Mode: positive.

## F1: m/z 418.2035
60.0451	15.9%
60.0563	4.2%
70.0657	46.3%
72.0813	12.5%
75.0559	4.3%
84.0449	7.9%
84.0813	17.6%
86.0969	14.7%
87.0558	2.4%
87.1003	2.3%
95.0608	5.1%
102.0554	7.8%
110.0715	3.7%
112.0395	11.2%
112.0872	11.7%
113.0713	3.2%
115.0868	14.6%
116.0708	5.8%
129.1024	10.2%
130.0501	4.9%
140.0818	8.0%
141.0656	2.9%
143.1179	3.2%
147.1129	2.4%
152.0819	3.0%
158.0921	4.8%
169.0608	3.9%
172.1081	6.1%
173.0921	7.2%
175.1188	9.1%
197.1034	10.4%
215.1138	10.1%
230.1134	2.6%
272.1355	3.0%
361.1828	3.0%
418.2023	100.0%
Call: Small ions: 173.0921 C7H13N2O3+, 172.1081 C7H14N3O2+, 169.0608 C7H9N2O3+, 158.0921 C6H12N3O2+, 152.0819 C7H10N3O+, 147.1129 C6H15N2O2+, 141.0656 C6H9N2O2+, 140.0818 C6H10N3O+, 130.0501 C5H8NO3+, 116.0708 C5H10NO2+, 115.0868 C5H11N2O+, 113.0713 C5H9N2O+, 112.0872 C5H10N3+, 112.0395 C5H6NO2+, 110.0715 C5H8N3+, 102.0554 C4H8NO2+, 95.0608 C5H7N2+, 87.0558 C3H7N2O+, 86.0969 C5H12N+, 84.0813 C5H10N+, 84.0449 C4H6NO+, 75.0559 C2H7N2O+, 72.0813 C4H10N+, 70.0657 C4H8N+, 60.0451 C2H6NO+. Possible markers: 86.0969 (leucine or isoleucine immonium), 84.0813 (lysine or pipecolate immonium), 84.0449 (glutamate or glutamine fragment). Eluted at 0.4 min.

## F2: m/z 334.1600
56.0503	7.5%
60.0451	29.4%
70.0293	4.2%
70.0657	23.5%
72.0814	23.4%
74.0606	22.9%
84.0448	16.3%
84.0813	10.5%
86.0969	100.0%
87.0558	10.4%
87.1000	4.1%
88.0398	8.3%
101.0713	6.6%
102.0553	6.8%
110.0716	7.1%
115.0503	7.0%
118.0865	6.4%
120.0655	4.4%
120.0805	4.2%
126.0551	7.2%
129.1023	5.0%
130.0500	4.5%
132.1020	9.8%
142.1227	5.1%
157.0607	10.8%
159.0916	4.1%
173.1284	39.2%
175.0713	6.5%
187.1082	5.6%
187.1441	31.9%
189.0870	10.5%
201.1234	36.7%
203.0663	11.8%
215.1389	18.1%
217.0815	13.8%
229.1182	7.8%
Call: C13H24N3O7+; most likely C13H23N3O7 as [M+H]+. No structure assigned. Eluted at 0.5 min.
Structure candidates for C13H23N3O7 [M+H]+, most likely first: Ser-Leu-Asp, CC(C)CC(NC(=O)C(N)CO)C(=O)NC(CC(=O)O)C(=O)O 0.11; Ser-Ile-Asp, CCC(C)C(NC(=O)C(N)CO)C(=O)NC(CC(=O)O)C(=O)O 0.03; none of these 0.86
Peaks: 56.0503 = C3H6N+; 60.0451 = C2H6NO+; 70.0293 = C3H4NO+; 70.0657 = C4H8N+; 72.0814 = C4H10N+; 74.0606 = C3H8NO+; 84.0448 = C4H6NO+; 84.0813 = C5H10N+; 86.0969 = C5H12N+; 87.0558 = C3H7N2O+; 88.0398 = C3H6NO2+; 101.0713 = C4H9N2O+; 102.0553 = C4H8NO2+; 110.0716 = C5H8N3+; 115.0503 = C4H7N2O2+; 118.0865 = C5H12NO2+; 120.0655 = C4H10NO3+; 120.0805 = C8H10N+; 126.0551 = C6H8NO2+; 129.1023 = C6H13N2O+; 130.0500 = C5H8NO3+; 132.1020 = C6H14NO2+; 142.1227 = C8H16NO+; 157.0607 = C6H9N2O3+; 159.0916 = C10H11N2+; 173.1284 = C8H17N2O2+; 175.0713 = C6H11N2O4+; 187.1082 = C8H15N2O3+; 187.1441 = C9H19N2O2+; 189.0870 = C7H13N2O4+; 201.1234 = C9H17N2O3+; 203.0663 = C7H11N2O5+; 215.1389 = C10H19N2O3+; 217.0815 = C8H13N2O5+; 229.1182 = C10H17N2O4+

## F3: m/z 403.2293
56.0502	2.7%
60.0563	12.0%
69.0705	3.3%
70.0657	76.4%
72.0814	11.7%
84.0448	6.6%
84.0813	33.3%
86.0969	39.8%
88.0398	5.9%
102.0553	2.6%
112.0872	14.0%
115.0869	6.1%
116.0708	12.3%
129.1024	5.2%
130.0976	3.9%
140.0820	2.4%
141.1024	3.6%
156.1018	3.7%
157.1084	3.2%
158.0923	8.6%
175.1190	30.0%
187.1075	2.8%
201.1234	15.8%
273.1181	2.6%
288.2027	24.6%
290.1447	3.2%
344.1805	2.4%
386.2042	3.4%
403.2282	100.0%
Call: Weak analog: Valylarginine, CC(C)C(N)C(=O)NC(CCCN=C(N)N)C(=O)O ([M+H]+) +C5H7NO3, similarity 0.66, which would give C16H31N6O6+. Ranked ion formulas (unconfirmed): C16H31N6O6+ (score 0.52, explains 100%). The first would be C16H30N6O6 as [M+H]+. If C16H31N6O6+: fragment formulas: 386.2042 C16H28N5O6+, 288.2027 C12H26N5O3+, 201.1234 C9H17N2O3+, 175.1190 C6H15N4O2+, 158.0923 C6H12N3O2+, 157.1084 C6H13N4O+, 156.1018 C8H14NO2+, 141.1024 C7H13N2O+, 130.0976 C5H12N3O+, 129.1024 C6H13N2O+, 116.0708 C5H10NO2+, 115.0869 C5H11N2O+, 112.0872 C5H10N3+, 88.0398 C3H6NO2+, 86.0969 C5H12N+, 84.0813 C5H10N+, 84.0448 C4H6NO+, 72.0814 C4H10N+, 70.0657 C4H8N+, 69.0705 C5H9+. Eluted at 0.4 min.

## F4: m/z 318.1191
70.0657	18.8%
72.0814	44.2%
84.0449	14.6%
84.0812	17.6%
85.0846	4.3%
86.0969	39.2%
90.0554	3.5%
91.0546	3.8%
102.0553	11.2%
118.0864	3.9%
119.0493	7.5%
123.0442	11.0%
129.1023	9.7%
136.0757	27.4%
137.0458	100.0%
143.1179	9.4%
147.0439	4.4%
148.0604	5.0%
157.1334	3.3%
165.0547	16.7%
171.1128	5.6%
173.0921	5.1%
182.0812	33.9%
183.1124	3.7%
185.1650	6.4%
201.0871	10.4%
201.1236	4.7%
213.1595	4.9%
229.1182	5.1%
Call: Ranked ion formulas (unconfirmed): C14H16N5O4+ (score 0.44, explains 97%). Small ions: 173.0921 C7H13N2O3+, 102.0553 C4H8NO2+, 86.0969 C5H12N+, 84.0812 C5H10N+, 84.0449 C4H6NO+, 72.0814 C4H10N+, 70.0657 C4H8N+. Possible markers: 86.0969 (leucine or isoleucine immonium), 84.0812 (lysine or pipecolate immonium), 70.0657 (proline immonium). Eluted at 0.4 min.

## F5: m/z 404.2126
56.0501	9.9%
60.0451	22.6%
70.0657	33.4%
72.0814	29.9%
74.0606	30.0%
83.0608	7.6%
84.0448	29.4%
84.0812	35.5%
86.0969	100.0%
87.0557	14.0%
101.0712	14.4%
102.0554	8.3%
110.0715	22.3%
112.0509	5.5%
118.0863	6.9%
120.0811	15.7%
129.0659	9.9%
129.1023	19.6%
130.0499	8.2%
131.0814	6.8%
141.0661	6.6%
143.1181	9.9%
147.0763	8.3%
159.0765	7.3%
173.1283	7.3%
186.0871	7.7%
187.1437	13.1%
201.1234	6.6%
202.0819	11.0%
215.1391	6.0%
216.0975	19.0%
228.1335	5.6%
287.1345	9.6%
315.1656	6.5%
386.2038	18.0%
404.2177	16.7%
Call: Tentative composition C16H30N5O7+. Eluted at 0.6 min.
Peaks: 56.0501 = C3H6N+; 60.0451 = C2H6NO+; 70.0657 = C4H8N+; 72.0814 = C4H10N+; 74.0606 = C3H8NO+; 83.0608 = C4H7N2+; 84.0448 = C4H6NO+; 84.0812 = C5H10N+; 86.0969 = C5H12N+; 87.0557 = C3H7N2O+; 101.0712 = C4H9N2O+; 102.0554 = C4H8NO2+; 110.0715 = C5H8N3+; 112.0509 = C4H6N3O+; 118.0863 = C5H12NO2+; 120.0811 = C8H10N+; 129.0659 = C5H9N2O2+; 129.1023 = C6H13N2O+; 130.0499 = C5H8NO3+; 131.0814 = C5H11N2O2+; 141.0661 = C6H9N2O2+; 143.1181 = C7H15N2O+; 147.0763 = C5H11N2O3+; 159.0765 = C6H11N2O3+; 173.1283 = C8H17N2O2+; 186.0871 = C7H12N3O3+; 201.1234 = C9H17N2O3+; 202.0819 = C7H12N3O4+; 215.1391 = C10H19N2O3+; 216.0975 = C8H14N3O4+; 287.1345 = C11H19N4O5+; 386.2038 = C16H28N5O6+; 404.2177 = C16H30N5O7+ precursor

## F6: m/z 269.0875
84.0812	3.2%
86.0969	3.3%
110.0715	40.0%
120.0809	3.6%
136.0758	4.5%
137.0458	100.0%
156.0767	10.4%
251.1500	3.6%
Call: Likely Inosine, O=c1nc[nH]c2c1ncn2C1OC(CO)C(O)C1O (C10H12N4O5, [M+H]+). Eluted at 0.6 min.
Structure candidates for C10H12N4O5 [M+H]+, most likely first: Inosine, O=c1nc[nH]c2c1ncn2C1OC(CO)C(O)C1O 0.78; Allopurinol riboside, OCC1OC(n2ncc3c(O)ncnc32)C(O)C1O 0.04; none of these 0.18
Peaks: 110.0715 = C5H8N3+; 136.0758 = C8H10NO+; 137.0458 = C5H5N4O+ (*n1cnc2c(=O)nc[nH]c21); 156.0767 = C6H10N3O2+

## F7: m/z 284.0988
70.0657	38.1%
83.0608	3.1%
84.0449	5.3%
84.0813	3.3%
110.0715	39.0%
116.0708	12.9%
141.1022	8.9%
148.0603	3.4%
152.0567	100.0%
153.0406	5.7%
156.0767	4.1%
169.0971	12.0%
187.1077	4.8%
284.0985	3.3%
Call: [M+H]+ of C10H13N5O5; best candidate, uncertain: Guanosine, Nc1nc2c(ncn2C2OC(CO)C(O)C2O)c(=O)[nH]1. This scan alone may not settle the call. Eluted at 0.4 min.
Structure candidates for C10H13N5O5 [M+H]+, most likely first: Guanosine, Nc1nc2c(ncn2C2OC(CO)C(O)C2O)c(=O)[nH]1 0.56; none of these 0.44
Peaks: 70.0657 = C4H8N+; 84.0449 = C4H6NO+; 110.0715 = C5H8N3+; 116.0708 = C5H10NO2+; 141.1022 = C7H13N2O+; 152.0567 = C5H6N5O+; 153.0406 = C5H5N4O2+; 156.0767 = C6H10N3O2+; 169.0971 = C8H13N2O2+; 284.0985 = C10H14N5O5+ precursor

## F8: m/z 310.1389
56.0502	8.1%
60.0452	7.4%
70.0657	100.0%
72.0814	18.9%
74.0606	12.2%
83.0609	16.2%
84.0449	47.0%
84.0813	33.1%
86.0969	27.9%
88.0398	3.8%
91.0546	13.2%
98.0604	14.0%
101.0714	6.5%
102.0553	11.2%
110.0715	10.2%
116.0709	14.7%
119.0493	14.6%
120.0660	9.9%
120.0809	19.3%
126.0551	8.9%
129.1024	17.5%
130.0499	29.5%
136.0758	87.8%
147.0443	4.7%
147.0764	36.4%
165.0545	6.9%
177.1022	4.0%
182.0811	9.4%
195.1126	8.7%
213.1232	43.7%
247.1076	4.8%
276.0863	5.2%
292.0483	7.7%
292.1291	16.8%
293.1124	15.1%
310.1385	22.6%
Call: [M+H]+ of C14H19N3O5; a weak lead is Gln-Tyr, NC(=O)CCC(N)C(=O)NC(Cc1ccc(O)cc1)C(=O)O or something close to it. Eluted at 0.4 min.
Structure candidates for C14H19N3O5 [M+H]+, most likely first: Gln-Tyr, NC(=O)CCC(N)C(=O)NC(Cc1ccc(O)cc1)C(=O)O 0.41; none of these 0.59
Peaks: 56.0502 = C3H6N+; 60.0452 = C2H6NO+; 70.0657 = C4H8N+; 72.0814 = C4H10N+; 74.0606 = C3H8NO+; 83.0609 = C4H7N2+; 84.0449 = C4H6NO+; 84.0813 = C5H10N+; 86.0969 = C5H12N+; 91.0546 = C7H7+; 98.0604 = C5H8NO+; 101.0714 = C4H9N2O+; 102.0553 = C4H8NO2+; 110.0715 = C5H8N3+; 116.0709 = C5H10NO2+; 119.0493 = C8H7O+; 120.0660 = C4H10NO3+; 120.0809 = C8H10N+; 126.0551 = C6H8NO2+; 129.1024 = C6H13N2O+; 130.0499 = C5H8NO3+; 136.0758 = C8H10NO+; 147.0443 = C9H7O2+; 147.0764 = C5H11N2O3+; 165.0545 = C9H9O3+; 177.1022 = C10H13N2O+; 182.0811 = C9H12NO3+; 195.1126 = C10H15N2O2+; 213.1232 = C10H17N2O3+; 247.1076 = C13H15N2O3+; 292.1291 = C14H18N3O4+; 310.1385 = C14H20N3O5+ precursor

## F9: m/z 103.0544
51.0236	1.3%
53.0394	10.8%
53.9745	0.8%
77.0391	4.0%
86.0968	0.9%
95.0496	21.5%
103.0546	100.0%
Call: The ion is C8H7+. Eluted at 0.5 min.

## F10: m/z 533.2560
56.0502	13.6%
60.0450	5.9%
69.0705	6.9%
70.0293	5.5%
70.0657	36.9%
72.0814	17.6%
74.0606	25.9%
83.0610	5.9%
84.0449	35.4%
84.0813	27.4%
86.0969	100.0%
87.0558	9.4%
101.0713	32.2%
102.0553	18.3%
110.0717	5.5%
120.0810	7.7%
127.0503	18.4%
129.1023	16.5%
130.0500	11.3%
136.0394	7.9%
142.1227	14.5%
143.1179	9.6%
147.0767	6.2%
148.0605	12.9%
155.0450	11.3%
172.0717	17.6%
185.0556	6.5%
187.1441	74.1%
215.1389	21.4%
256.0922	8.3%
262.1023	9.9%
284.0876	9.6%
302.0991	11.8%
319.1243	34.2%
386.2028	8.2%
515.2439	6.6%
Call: C21H37N6O10+; most likely C21H36N6O10 as [M+H]+. No structure assigned. Eluted at 0.6 min.
Peaks: 56.0502 = C3H6N+; 60.0450 = C2H6NO+; 69.0705 = C5H9+; 70.0293 = C3H4NO+; 70.0657 = C4H8N+; 72.0814 = C4H10N+; 74.0606 = C3H8NO+; 83.0610 = C4H7N2+; 84.0449 = C4H6NO+; 84.0813 = C5H10N+; 86.0969 = C5H12N+; 87.0558 = C3H7N2O+; 101.0713 = C4H9N2O+; 102.0553 = C4H8NO2+; 110.0717 = C5H8N3+; 120.0810 = C8H10N+; 127.0503 = C5H7N2O2+; 129.1023 = C6H13N2O+; 130.0500 = C5H8NO3+; 136.0394 = C7H6NO2+; 142.1227 = C8H16NO+; 143.1179 = C7H15N2O+; 147.0767 = C5H11N2O3+; 148.0605 = C5H10NO4+; 155.0450 = C6H7N2O3+; 172.0717 = C6H10N3O3+; 185.0556 = C7H9N2O4+; 187.1441 = C9H19N2O2+; 215.1389 = C10H19N2O3+; 284.0876 = C11H14N3O6+; 302.0991 = C11H16N3O7+; 319.1243 = C11H19N4O7+

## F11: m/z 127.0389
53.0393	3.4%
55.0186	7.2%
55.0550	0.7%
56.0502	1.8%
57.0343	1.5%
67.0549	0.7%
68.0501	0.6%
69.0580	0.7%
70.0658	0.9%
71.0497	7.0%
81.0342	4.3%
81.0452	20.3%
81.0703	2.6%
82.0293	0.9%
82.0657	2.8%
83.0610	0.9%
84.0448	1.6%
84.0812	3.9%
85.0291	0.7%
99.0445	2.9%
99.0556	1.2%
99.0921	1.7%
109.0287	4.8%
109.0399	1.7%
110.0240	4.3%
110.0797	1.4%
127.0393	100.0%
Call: Mass differences fit H2O to 109.0287, CO to 99.0445, CH2O2 to 81.0342, C2H2O3 to 53.0393. Small ions: 109.0287 C6H5O2+, 99.0445 C5H7O2+, 81.0452 C4H5N2+, 81.0342 C5H5O+, 71.0497 C4H7O+, 57.0343 C3H5O+, 55.0186 C3H3O+, 53.0393 C4H5+. Eluted at 0.5 min.

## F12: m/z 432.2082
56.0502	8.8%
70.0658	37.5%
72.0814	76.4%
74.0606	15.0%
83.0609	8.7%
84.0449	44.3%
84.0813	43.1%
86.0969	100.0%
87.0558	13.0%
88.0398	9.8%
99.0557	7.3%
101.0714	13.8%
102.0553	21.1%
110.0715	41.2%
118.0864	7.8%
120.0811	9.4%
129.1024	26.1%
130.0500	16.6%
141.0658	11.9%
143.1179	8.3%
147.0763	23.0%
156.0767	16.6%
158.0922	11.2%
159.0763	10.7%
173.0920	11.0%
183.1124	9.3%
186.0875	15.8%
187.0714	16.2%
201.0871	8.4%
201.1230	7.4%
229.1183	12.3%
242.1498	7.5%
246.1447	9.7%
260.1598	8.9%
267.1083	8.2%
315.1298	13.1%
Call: Ranked ion formulas (unconfirmed): C17H30N5O8+ (score 0.19, explains 100%). Small ions: 173.0920 C7H13N2O3+, 159.0763 C6H11N2O3+, 158.0922 C6H12N3O2+, 156.0767 C6H10N3O2+, 147.0763 C5H11N2O3+, 141.0658 C6H9N2O2+, 130.0500 C5H8NO3+, 120.0811 C8H10N+, 118.0864 C5H12NO2+, 110.0715 C5H8N3+, 102.0553 C4H8NO2+, 101.0714 C4H9N2O+, 99.0557 C4H7N2O+, 88.0398 C3H6NO2+, 87.0558 C3H7N2O+, 86.0969 C5H12N+, 84.0813 C5H10N+, 84.0449 C4H6NO+, 83.0609 C4H7N2+, 74.0606 C3H8NO+, 72.0814 C4H10N+, 70.0658 C4H8N+, 56.0502 C3H6N+. Possible markers: 110.0715 (histidine immonium), 86.0969 (leucine or isoleucine immonium), 84.0813 (lysine or pipecolate immonium). Eluted at 0.6 min.

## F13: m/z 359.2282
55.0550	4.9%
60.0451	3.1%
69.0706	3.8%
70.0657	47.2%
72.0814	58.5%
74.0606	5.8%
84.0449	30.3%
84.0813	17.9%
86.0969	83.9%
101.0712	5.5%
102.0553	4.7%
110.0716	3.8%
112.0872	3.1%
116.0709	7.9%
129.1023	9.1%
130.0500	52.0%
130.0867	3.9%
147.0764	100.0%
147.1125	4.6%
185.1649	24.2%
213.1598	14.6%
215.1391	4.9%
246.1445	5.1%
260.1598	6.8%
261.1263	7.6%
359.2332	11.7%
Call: [M+H]+ of C16H30N4O5; a weak lead is Leu-Val-Gln, CC(C)CC(N)C(=O)NC(C(=O)NC(CCC(N)=O)C(=O)O)C(C)C or something close to it. Likely class: Polypeptides. Eluted at 0.5 min.
Peaks: 55.0550 = C4H7+; 70.0657 = C4H8N+; 72.0814 = C4H10N+; 74.0606 = C3H8NO+; 84.0449 = C4H6NO+; 84.0813 = C5H10N+; 86.0969 = C5H12N+; 101.0712 = C4H9N2O+; 102.0553 = C4H8NO2+; 116.0709 = C5H10NO2+; 129.1023 = C6H13N2O+; 130.0500 = C5H8NO3+; 147.0764 = C5H11N2O3+; 147.1125 = C6H15N2O2+; 185.1649 = C10H21N2O+; 213.1598 = C11H21N2O2+; 215.1391 = C10H19N2O3+; 246.1445 = C10H20N3O4+; 359.2332 = C16H31N4O5+ precursor

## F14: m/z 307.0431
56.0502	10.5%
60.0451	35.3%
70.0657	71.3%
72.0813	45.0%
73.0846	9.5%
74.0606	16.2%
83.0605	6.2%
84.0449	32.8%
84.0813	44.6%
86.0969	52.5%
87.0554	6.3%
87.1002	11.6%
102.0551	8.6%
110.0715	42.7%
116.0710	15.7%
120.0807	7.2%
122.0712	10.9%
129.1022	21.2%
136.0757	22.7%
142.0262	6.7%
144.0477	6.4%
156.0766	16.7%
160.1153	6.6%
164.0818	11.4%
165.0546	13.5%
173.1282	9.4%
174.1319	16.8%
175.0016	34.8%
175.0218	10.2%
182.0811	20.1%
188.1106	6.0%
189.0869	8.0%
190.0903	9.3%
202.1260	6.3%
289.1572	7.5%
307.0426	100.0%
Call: Ranked ion formulas (unconfirmed): C8H12N4O7P+ (score 0.36, explains 88%). Mass differences fit C5H8O4 to 175.0016. Small ions: 156.0766 C6H10N3O2+, 122.0712 C6H8N3+, 116.0710 C5H10NO2+, 110.0715 C5H8N3+, 102.0551 C4H8NO2+, 87.0554 C3H7N2O+, 86.0969 C5H12N+, 84.0813 C5H10N+, 84.0449 C4H6NO+, 83.0605 C4H7N2+, 74.0606 C3H8NO+, 72.0813 C4H10N+, 70.0657 C4H8N+, 60.0451 C2H6NO+, 56.0502 C3H6N+. Possible markers: 110.0715 (histidine immonium), 86.0969 (leucine or isoleucine immonium), 84.0813 (lysine or pipecolate immonium). Eluted at 0.5 min.

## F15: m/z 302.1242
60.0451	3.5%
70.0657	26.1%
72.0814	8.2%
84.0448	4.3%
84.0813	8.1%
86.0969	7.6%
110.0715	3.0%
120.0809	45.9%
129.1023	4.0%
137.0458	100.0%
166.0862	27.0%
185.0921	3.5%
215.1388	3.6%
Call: Small ions: 120.0809 C8H10N+, 86.0969 C5H12N+, 84.0813 C5H10N+, 72.0814 C4H10N+, 70.0657 C4H8N+. Possible markers: 120.0809 (phenylalanine immonium), 70.0657 (proline immonium). Eluted at 0.4 min.

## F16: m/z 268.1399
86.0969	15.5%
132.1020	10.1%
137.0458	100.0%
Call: C11H18N5O3+; most likely C11H17N5O3 as [M+H]+. No structure assigned. Eluted at 0.4 min.
Peaks: 86.0969 = C5H12N+; 132.1020 = C6H14NO2+; 137.0458 = C5H5N4O+

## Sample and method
Organism: Golden Syrian hamster
Mass spectrometer: Q Exactive Plus
This injection: treatment: antibiotics; material: gut; health: infected with Leishmania donovani; method: C8 column, positive mode, Q Exactive Plus
Data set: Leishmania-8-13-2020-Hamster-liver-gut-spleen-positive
